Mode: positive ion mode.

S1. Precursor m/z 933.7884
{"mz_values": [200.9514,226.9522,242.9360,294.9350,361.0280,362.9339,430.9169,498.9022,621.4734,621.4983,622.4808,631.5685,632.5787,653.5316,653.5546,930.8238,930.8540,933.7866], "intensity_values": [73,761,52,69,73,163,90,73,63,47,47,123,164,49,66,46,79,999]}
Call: The ion is C59H106NaO6+. Another ion of the same compound would help confirm this. tR 16.0 min.

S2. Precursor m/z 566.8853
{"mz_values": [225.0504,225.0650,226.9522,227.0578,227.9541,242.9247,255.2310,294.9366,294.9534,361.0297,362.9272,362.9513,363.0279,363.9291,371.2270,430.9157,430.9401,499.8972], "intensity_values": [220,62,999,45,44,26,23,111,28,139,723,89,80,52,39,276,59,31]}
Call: Likely inorganic or metal-containing ion. Estimated probability 0.80. tR 16.3 min.

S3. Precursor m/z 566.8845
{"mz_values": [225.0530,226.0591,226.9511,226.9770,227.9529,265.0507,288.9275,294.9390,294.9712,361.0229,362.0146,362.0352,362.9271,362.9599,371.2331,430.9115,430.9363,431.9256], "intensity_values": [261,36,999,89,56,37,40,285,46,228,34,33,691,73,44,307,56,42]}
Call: Likely inorganic or metal-containing ion. Estimated probability 0.80. tR 16.8 min.
